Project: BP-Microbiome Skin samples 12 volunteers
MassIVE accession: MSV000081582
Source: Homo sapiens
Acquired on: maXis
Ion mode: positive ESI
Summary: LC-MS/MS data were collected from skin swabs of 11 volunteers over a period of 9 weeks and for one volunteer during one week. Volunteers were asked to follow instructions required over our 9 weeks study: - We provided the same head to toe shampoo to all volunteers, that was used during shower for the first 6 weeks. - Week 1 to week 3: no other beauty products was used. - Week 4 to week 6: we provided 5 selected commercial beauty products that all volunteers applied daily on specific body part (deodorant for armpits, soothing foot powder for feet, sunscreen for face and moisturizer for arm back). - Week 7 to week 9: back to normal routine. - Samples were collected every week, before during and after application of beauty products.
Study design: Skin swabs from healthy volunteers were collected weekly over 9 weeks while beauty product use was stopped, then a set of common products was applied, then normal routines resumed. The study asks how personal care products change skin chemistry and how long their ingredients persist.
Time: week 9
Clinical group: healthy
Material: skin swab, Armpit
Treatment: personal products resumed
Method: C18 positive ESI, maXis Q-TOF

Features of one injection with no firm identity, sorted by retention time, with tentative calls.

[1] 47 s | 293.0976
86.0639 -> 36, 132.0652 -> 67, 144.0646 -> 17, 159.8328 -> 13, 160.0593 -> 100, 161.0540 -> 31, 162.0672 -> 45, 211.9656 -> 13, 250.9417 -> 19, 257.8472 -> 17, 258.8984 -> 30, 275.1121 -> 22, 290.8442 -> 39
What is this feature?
Tentatively EDTA, O=C(O)CN(CCN(CC(=O)O)CC(=O)O)CC(=O)O (C10H16N2O8, [M+H]+).

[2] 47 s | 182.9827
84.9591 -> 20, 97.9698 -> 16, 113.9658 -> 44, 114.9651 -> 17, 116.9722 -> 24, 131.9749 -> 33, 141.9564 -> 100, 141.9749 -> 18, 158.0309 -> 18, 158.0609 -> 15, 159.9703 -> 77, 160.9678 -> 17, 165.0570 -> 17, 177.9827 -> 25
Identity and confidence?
Reads as inorganic or metal-containing ion. This scan alone may not settle the call. Confidence 0.75.

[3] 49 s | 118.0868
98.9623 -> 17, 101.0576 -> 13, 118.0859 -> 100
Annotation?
Ion formula C5H12NO2+; adduct and structure open. This scan alone may not settle the call.

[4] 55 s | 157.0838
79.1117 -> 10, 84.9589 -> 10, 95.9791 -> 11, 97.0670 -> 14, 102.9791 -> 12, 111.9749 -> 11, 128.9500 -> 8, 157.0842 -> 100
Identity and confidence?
Best ion formula, uncertain: C6H14NaO3+. This ion alone may not settle the call.

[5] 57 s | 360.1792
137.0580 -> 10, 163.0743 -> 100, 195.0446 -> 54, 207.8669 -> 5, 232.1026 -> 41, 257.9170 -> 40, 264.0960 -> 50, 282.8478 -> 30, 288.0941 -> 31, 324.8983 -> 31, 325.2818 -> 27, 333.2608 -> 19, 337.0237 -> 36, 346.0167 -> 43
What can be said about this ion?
Best ion formula, uncertain: C20H26NO5+. This scan alone may not settle the call. Much of the strong signal is not assigned to this ion.

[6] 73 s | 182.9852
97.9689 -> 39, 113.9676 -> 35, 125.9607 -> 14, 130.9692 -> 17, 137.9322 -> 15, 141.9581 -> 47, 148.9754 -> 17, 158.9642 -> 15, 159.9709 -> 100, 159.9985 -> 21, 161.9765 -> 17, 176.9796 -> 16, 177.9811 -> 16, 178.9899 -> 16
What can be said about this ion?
Reads as inorganic or metal-containing ion. This scan alone may not settle the call. Confidence 0.77.

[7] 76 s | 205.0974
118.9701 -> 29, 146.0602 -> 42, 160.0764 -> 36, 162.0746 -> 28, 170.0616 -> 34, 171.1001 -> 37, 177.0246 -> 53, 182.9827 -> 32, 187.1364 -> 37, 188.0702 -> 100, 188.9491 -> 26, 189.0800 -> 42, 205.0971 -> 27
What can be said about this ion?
Ion formula C11H13N2O2+; adduct and structure open.

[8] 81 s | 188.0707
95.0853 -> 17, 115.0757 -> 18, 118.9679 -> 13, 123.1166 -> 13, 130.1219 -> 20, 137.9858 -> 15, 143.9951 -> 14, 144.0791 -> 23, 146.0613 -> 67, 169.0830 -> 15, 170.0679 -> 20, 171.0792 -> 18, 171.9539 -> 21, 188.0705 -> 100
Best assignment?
Best ion formula, uncertain: C11H10NO2+.

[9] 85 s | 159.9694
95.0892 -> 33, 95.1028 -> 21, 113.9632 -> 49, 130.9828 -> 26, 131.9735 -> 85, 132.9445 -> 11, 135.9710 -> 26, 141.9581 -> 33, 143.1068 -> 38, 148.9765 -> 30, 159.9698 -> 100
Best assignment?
Best ion formula, uncertain: C4H2NO4S+. This scan alone may not settle the call.

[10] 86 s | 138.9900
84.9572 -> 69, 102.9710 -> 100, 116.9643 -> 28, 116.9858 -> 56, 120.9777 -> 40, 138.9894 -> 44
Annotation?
Reads as inorganic or metal-containing ion. Confidence 0.80.

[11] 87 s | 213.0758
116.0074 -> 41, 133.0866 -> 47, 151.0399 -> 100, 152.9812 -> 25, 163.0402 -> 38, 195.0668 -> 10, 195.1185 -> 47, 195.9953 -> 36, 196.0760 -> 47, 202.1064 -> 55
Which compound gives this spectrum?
Best ion formula, uncertain: C10H13O5+.

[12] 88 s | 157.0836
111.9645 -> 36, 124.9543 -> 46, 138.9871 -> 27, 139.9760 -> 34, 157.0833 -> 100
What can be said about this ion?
Best ion formula, uncertain: C6H14NaO3+. This ion alone may not settle the call.

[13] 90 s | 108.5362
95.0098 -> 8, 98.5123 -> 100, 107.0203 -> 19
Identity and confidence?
Reads as inorganic or metal-containing ion. This scan alone may not settle the call. Confidence 0.60.

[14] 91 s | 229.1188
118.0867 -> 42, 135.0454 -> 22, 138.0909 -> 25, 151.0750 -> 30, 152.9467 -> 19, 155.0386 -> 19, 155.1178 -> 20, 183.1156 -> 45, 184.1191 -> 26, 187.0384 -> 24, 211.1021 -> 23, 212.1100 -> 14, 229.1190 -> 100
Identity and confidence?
Ion formula C10H17N2O4+; adduct and structure open. This scan alone may not settle the call. Confidence 0.91.
Fragment ions: 118.0867: C5H12NO2+; 135.0454: C8H7O2+ (loss of C2H10N2O2); 138.0909: C8H12NO+ (loss of C2H5NO3); 151.0750: C9H11O2+ (loss of CH6N2O2); 155.1178: C8H15N2O+ (loss of C2H2O3); 229.1190: C10H17N2O4+ (precursor)

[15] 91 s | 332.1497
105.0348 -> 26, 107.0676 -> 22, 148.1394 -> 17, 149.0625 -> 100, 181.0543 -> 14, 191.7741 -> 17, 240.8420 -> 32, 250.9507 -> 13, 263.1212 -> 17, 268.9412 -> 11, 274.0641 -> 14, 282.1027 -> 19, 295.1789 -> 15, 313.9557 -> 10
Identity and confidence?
Ion formula C18H22NO5+; adduct and structure open. This scan alone may not settle the call. Much of the strong signal is not assigned to this ion.
